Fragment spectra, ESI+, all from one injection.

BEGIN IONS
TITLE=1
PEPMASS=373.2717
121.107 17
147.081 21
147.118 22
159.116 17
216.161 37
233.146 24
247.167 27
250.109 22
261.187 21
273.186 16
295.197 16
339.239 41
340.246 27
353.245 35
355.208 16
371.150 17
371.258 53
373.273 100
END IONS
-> Tentative composition C24H37O3+. A better scan would help confirm this. Much of the strong signal is not assigned to this ion. It comes off at 3.8 min.

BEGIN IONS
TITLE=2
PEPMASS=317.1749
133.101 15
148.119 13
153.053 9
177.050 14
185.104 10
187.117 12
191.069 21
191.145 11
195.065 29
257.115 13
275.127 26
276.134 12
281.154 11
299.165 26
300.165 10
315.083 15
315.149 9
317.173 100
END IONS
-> C19H25O4+; most likely C19H24O4 as [M+H]+. No structure assigned. It comes off at 3.6 min.

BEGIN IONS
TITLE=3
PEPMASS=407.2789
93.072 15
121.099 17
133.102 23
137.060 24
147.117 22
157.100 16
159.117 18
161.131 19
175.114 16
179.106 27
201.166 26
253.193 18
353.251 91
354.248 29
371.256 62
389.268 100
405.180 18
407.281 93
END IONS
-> Composition C24H39O5+; not identified further. A better scan would help confirm this. It comes off at 3.7 min.

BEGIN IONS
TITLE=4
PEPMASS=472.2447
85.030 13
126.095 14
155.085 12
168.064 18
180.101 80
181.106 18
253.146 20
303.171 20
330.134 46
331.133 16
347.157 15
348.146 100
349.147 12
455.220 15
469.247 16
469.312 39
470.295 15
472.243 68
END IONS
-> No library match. No formula scored well. Low-mass fragments fit 155.085 C12H11+, 85.030 C4H5O2+. It comes off at 3.6 min.

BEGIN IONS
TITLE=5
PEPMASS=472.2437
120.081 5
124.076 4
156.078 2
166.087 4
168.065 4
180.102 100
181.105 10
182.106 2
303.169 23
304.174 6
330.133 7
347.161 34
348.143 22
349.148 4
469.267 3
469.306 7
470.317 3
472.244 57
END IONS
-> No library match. Formula candidates: C25H34N3O6+ (score 0.11, explains 81%). It comes off at 3.6 min.

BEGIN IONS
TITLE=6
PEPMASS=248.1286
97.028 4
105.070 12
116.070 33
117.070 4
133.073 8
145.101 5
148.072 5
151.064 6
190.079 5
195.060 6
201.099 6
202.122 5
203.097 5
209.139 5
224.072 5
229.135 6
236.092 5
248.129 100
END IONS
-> C14H18NO3+; most likely C14H17NO3 as [M+H]+. No structure assigned. Confidence 0.83. It comes off at 3.4 min.
Peak assignments: 97.028 = C5H5O2+; 105.070 = C8H9+; 116.070 = C5H10NO2+; 117.070 = C9H9+; 145.101 = C11H13+; 151.064 = C8H9NO2+•; 202.122 = C13H16NO+ (CH2O2 lost); 248.129 = precursor

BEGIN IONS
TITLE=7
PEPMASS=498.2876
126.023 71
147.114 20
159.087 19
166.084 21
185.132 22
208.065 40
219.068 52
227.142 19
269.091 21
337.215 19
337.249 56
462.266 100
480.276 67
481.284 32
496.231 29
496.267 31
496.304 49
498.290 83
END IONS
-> Tentative composition C26H44NO6S+. Likely class: Steroids and steroid derivatives. Confidence 0.81. It comes off at 3.9 min.
Peak assignments: 126.023 = C2H8NO3S+; 185.132 = C14H17+; 208.065 = C7H14NO4S+; 219.068 = C9H15O4S+; 227.142 = C16H19O+; 269.091 = C12H15NO6+•; 337.215 = C23H29O2+; 462.266 = C26H40NO4S+ (2 H2O lost); 480.276 = C26H42NO5S+ (H2O lost); 481.284 = C26H43NO5S+•; 498.290 = precursor

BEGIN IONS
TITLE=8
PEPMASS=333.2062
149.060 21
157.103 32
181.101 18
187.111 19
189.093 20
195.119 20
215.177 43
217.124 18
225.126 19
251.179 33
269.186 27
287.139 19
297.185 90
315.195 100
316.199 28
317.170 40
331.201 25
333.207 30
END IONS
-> C20H29O4+; most likely C20H28O4 as [M+H]+. No structure assigned. It comes off at 3.4 min.

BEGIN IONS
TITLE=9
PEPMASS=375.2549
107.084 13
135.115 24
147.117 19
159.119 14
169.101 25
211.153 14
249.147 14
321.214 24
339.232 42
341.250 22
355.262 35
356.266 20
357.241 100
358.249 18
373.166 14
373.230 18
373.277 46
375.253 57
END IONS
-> Composition C23H35O4+; not identified further. It comes off at 3.9 min.

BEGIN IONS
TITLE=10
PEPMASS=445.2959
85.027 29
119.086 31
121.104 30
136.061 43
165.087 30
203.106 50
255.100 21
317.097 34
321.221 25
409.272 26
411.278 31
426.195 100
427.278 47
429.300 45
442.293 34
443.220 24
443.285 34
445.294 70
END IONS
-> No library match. No formula scored well. Losses from the precursor: 2 H2O to 409.272. Low-mass fragments fit 119.086 C9H11+. It comes off at 3.8 min.

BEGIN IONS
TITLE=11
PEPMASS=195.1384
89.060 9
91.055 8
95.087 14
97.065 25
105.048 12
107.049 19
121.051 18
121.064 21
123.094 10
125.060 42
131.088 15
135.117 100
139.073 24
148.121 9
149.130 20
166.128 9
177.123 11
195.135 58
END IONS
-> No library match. Formula candidates: C12H19O2+ (score 0.72, explains 49%). If C12H19O2+: peaks explained: 135.117 C10H15+, 125.060 C7H9O2+, 121.064 C8H9O+, 107.049 C7H7O+, 97.065 C6H9O+, 95.087 C7H11+, 91.055 C7H7+. Losses from the precursor: C2H4O2 to 135.117. It comes off at 3.7 min.

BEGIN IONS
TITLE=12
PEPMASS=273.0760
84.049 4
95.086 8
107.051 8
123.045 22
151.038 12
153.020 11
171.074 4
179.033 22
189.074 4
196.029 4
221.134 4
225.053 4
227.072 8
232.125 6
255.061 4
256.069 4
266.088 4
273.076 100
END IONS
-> C15H13O5+; most likely C15H12O5 as [M+H]+. No structure assigned. It comes off at 3.7 min.

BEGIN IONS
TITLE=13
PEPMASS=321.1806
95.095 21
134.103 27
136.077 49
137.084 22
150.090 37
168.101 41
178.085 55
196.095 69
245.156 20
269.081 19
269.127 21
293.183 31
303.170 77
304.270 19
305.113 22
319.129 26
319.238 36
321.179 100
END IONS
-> Composition C17H25N2O4+; not identified further. A better scan would help confirm this. It comes off at 3.4 min.

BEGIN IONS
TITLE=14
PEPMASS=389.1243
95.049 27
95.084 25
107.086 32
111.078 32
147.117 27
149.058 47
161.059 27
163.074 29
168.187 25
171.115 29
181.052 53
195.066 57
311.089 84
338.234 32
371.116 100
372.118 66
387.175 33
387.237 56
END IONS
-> The ion at 195.066 would be the monomer if this is a proton-bound dimer. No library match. No formula scored well. Low-mass fragments fit 147.117 C11H15+, 107.086 C8H11+. It comes off at 3.6 min.

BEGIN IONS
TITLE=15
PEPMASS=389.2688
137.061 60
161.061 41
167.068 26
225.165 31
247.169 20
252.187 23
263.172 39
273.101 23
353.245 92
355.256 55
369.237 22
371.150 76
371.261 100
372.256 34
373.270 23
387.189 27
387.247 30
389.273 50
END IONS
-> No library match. No formula scored well. Losses from the precursor: 2 H2O to 353.245. It comes off at 3.9 min.

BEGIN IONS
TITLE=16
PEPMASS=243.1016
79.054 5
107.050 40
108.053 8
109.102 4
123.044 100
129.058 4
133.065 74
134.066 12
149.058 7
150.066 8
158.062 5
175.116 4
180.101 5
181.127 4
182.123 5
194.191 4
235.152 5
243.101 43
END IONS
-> C15H15O3+; most likely C15H14O3 as [M+H]+. No structure assigned. A better scan would help confirm this. Confidence 0.80. It comes off at 3.9 min.
Peak assignments: 79.054 = C6H7+; 107.050 = C7H7O+; 123.044 = C7H7O2+; 133.065 = C9H9O+; 243.101 = precursor
Chance of each structure for C15H14O3 [M+H]+: 0.31 Equol, Oc1ccc(C2COc3cc(O)ccc3C2)cc1; 0.03 3-(3-hydroxyphenyl)-3,4-dihydro-2H-1-benzopyran-7-ol, Oc1cccc(C2COc3cc(O)ccc3C2)c1; 0.66 something else

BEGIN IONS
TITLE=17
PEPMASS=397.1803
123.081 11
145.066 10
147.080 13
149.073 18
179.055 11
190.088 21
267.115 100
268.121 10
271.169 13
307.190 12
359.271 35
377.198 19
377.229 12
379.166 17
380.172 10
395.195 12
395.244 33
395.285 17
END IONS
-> C19H29N2O5S+; most likely C19H28N2O5S as [M+H]+. No structure assigned. A better scan would help confirm this. Confidence 0.92. It comes off at 3.7 min.
Peak assignments: 123.081 = C8H11O+; 145.066 = C10H9O+; 147.080 = C10H11O+; 190.088 = C8H16NO2S+; 267.115 = C13H19N2O2S+; 271.169 = C18H23O2+; 307.190 = C18H27O4+ (CH2N2OS lost); 379.166 = C19H27N2O4S+ (H2O lost)
Chance of each structure for C19H28N2O5S [M+H]+: 0.19 CC(C)(CO)C(O)C(=O)NCCC(=O)NCCSC(=O)Cc1ccccc1 (in silico); 0.81 something else

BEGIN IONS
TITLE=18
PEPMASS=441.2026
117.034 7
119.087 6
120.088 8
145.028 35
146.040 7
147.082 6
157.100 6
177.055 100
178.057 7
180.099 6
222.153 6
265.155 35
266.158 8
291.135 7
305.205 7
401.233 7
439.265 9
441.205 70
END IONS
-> [M+H]+ of C24H28N2O6; best candidate, uncertain: Diferuloyl putrescine, COc1cc(C=CC(=O)NCCCCNC(=O)C=Cc2ccc(O)c(OC)c2)ccc1O. Confidence 0.50. It comes off at 3.6 min.
Peak assignments: 117.034 = C8H5O+; 145.028 = C9H5O2+; 157.100 = C12H13+; 177.055 = C10H9O3+; 265.155 = C14H21N2O3+; 291.135 = C15H19N2O4+; 441.205 = precursor
Chance of each structure for C24H28N2O6 [M+H]+: 0.50 Diferuloyl putrescine, COc1cc(C=CC(=O)NCCCCNC(=O)C=Cc2ccc(O)c(OC)c2)ccc1O; 0.06 COc1cc(C=CC(=O)N(CCCCN)C(=O)C=Cc2ccc(O)c(OC)c2)ccc1O; 0.44 something else

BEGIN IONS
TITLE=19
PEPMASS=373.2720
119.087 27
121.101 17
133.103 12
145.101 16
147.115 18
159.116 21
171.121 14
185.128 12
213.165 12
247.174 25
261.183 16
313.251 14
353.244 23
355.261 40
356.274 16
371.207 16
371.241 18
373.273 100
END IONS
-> Tentative composition C24H37O3+. A better scan would help confirm this. It comes off at 3.8 min.

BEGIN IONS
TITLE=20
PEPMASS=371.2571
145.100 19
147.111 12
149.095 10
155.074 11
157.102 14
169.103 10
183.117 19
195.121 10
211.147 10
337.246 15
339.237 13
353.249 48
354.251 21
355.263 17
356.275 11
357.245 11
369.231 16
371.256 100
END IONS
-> Composition C24H35O3+; not identified further. It comes off at 3.9 min.

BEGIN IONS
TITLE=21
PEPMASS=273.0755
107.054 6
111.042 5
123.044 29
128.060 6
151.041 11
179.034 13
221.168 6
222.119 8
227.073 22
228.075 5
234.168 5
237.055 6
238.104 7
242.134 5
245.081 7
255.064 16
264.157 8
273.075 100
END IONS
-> C15H13O5+; most likely C15H12O5 as [M+H]+. No structure assigned. It comes off at 3.8 min.

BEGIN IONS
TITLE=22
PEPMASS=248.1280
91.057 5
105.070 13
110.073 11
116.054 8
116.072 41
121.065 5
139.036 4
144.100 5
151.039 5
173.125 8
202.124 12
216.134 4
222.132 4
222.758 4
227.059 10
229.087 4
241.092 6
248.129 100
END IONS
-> Composition C14H18NO3+; not identified further. It comes off at 3.4 min.

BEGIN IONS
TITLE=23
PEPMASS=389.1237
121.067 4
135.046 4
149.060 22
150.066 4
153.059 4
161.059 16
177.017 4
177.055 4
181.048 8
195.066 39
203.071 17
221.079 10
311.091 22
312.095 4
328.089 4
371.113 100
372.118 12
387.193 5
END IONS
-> C20H21O8+; most likely C20H20O8 as [M+H]+. No structure assigned. Confidence 0.89. It comes off at 3.5 min.
Peak assignments: 149.060 = C9H9O2+; 161.059 = C10H9O2+; 177.017 = C9H5O4+; 181.048 = C9H9O4+; 195.066 = C10H11O4+; 203.071 = C12H11O3+; 311.091 = C18H15O5+ (C2H6O3 lost); 371.113 = C20H19O7+ (H2O lost)

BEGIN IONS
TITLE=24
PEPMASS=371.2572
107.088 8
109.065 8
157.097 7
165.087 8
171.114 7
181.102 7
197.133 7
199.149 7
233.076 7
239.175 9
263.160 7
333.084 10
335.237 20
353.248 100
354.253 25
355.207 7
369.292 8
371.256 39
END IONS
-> Tentative composition C24H35O3+. Confidence 0.84. It comes off at 3.9 min.
Peak assignments: 109.065 = C7H9O+; 181.102 = C14H13+; 197.133 = C15H17+; 199.149 = C15H19+; 335.237 = C24H31O+ (2 H2O lost); 353.248 = C24H33O2+ (H2O lost); 371.256 = precursor

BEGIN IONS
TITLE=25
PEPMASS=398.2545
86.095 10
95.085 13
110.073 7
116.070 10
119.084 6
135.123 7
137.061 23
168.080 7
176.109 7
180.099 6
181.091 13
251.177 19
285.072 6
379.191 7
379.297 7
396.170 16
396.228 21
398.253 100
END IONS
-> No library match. No formula scored well. Low-mass fragments fit 116.070 C5H10NO2+, 95.085 C7H11+. It comes off at 3.4 min.

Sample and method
Species: Mus musculus
MS platform: maXis
Study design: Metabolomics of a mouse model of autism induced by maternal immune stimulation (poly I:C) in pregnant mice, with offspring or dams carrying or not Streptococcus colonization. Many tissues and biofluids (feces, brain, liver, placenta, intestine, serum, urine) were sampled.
Material: cecum
Treatment: poly I:C, Streptococcus
Study: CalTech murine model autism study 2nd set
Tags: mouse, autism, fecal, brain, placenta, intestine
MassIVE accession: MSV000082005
